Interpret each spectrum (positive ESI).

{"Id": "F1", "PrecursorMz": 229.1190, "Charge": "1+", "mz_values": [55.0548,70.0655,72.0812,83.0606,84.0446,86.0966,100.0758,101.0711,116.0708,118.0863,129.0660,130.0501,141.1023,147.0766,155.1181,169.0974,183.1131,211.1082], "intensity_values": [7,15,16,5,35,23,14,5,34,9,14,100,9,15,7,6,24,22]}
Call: Likely formula C10H16N2O4 ([M+H]+, ion C10H17N2O4+). A better scan would help confirm this. Retention 0.7 min.
Fragment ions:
211.1082: C10H15N2O3+ loss of H2O
183.1131: C9H15N2O2+ loss of CH2O2
169.0974: C8H13N2O2+ loss of C2H4O2
155.1181: C8H15N2O+ loss of C2H2O3
147.0766: C5H11N2O3+ loss of C5H6O
141.1023: C7H13N2O+ loss of C3H4O3
130.0501: C5H8NO3+ loss of C5H9NO
129.0660: C5H9N2O2+
118.0863: C5H12NO2+
116.0708: C5H10NO2+
101.0711: C4H9N2O+
100.0758: C5H10NO+
86.0966: C5H12N+
84.0446: C4H6NO+
83.0606: C4H7N2+
72.0812: C4H10N+
70.0655: C4H8N+
55.0548: C4H7+

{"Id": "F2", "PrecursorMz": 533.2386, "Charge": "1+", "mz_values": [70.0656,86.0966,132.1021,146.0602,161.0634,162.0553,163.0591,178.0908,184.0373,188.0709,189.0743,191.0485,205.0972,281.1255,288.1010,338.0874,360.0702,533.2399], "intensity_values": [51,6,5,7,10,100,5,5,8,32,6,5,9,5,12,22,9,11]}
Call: Likely formula C21H36N6O8S ([M+H]+, ion C21H37N6O8S+). A better scan would help confirm this. Retention 0.9 min.
Fragment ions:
533.2399: precursor
338.0874: C15H16NO8+
281.1255: C12H17N4O4+
205.0972: C11H13N2O2+
188.0709: C11H10NO2+
178.0908: C7H16NO2S+
162.0553: C9H8NO2+
161.0634: C7H13O2S+
146.0602: C9H8NO+
132.1021: C6H14NO2+
86.0966: C5H12N+
70.0656: C4H8N+

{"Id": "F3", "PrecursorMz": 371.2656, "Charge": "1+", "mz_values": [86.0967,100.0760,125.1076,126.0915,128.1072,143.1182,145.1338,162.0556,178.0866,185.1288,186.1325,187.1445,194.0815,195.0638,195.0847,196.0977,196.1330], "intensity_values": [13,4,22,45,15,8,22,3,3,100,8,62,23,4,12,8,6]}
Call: Best ion formula, uncertain: C18H35N4O4+. Retention 0.8 min.
Fragment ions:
196.1330: C11H18NO2+
196.0977: C10H14NO3+
194.0815: C10H12NO3+
187.1445: C9H19N2O2+
185.1288: C9H17N2O2+
145.1338: C7H17N2O+
143.1182: C7H15N2O+
128.1072: C7H14NO+
126.0915: C7H12NO+
125.1076: C7H13N2+
86.0967: C5H12N+

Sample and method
Species: Homo sapiens
Instrument: Q Exactive
Preparation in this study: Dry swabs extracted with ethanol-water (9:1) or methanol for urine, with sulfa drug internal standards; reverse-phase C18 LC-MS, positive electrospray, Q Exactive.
Extract: methanol
Clinical group: healthy
Method: C18 positive ESI, Q Exactive
Material: urine
Study: Amerindians UrbanizationGradient
